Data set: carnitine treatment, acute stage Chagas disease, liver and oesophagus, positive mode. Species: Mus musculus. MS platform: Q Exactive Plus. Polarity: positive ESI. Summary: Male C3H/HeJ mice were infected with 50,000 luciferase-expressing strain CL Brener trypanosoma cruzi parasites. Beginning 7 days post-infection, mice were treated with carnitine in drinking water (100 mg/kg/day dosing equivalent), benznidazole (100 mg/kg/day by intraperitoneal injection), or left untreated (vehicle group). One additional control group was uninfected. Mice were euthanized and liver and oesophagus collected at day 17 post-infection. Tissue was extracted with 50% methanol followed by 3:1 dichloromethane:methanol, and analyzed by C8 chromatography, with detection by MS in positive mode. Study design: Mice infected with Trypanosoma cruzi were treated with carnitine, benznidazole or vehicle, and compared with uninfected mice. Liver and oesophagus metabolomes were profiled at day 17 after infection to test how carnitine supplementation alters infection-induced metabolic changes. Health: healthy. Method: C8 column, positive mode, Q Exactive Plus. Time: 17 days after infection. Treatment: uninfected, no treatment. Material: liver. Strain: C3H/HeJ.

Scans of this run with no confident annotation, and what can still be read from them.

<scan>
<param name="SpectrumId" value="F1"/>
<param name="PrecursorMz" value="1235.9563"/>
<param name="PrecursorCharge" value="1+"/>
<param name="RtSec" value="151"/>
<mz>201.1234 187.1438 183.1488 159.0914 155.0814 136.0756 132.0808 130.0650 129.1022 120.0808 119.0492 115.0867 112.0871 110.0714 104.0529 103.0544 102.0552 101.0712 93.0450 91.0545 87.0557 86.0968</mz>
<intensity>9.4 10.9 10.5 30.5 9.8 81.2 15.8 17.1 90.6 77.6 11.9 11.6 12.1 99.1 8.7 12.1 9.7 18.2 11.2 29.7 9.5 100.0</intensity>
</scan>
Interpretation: Small ions: 159.0914 C10H11N2+, 132.0808 C9H10N+, 130.0650 C9H8N+, 120.0808 C8H10N+, 115.0867 C5H11N2O+, 103.0544 C8H7+, 102.0552 C4H8NO2+, 101.0712 C4H9N2O+, 93.0450 C5H5N2+, 91.0545 C7H7+, 87.0557 C3H7N2O+, 86.0968 C5H12N+. Commonly read as 159.0914 (tryptophan immonium), 130.0650 (indole methylene), 120.0808 (phenylalanine immonium), though other structures fit.

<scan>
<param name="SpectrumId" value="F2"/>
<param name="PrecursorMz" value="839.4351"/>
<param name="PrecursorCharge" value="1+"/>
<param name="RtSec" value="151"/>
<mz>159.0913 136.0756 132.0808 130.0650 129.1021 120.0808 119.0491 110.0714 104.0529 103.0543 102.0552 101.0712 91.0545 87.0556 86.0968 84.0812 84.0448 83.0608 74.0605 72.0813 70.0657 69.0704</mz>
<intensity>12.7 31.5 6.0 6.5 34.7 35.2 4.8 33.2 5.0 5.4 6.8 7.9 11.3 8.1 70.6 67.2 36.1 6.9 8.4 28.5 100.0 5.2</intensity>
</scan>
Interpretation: Small ions: 159.0913 C10H11N2+, 132.0808 C9H10N+, 130.0650 C9H8N+, 120.0808 C8H10N+, 103.0543 C8H7+, 102.0552 C4H8NO2+, 101.0712 C4H9N2O+, 91.0545 C7H7+, 87.0556 C3H7N2O+, 86.0968 C5H12N+, 84.0812 C5H10N+, 84.0448 C4H6NO+, 83.0608 C4H7N2+, 74.0605 C3H8NO+, 72.0813 C4H10N+, 70.0657 C4H8N+, 69.0704 C5H9+. Commonly read as 120.0808 (phenylalanine immonium), 86.0968 (leucine or isoleucine immonium), 84.0812 (lysine or pipecolate immonium), though other structures fit.

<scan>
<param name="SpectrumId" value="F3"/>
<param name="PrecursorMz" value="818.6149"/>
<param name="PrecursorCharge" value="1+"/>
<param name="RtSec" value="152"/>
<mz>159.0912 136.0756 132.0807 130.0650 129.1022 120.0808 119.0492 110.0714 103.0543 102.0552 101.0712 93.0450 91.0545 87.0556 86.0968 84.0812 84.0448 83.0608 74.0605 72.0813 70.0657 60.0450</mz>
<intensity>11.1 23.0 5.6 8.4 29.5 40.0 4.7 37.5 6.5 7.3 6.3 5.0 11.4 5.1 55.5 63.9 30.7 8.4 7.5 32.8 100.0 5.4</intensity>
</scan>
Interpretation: Small ions: 159.0912 C10H11N2+, 132.0807 C9H10N+, 130.0650 C9H8N+, 120.0808 C8H10N+, 103.0543 C8H7+, 102.0552 C4H8NO2+, 101.0712 C4H9N2O+, 91.0545 C7H7+, 87.0556 C3H7N2O+, 86.0968 C5H12N+, 84.0812 C5H10N+, 84.0448 C4H6NO+, 83.0608 C4H7N2+, 74.0605 C3H8NO+, 72.0813 C4H10N+, 70.0657 C4H8N+, 60.0450 C2H6NO+. Commonly read as 120.0808 (phenylalanine immonium), 86.0968 (leucine or isoleucine immonium), 84.0812 (lysine or pipecolate immonium), though other structures fit.
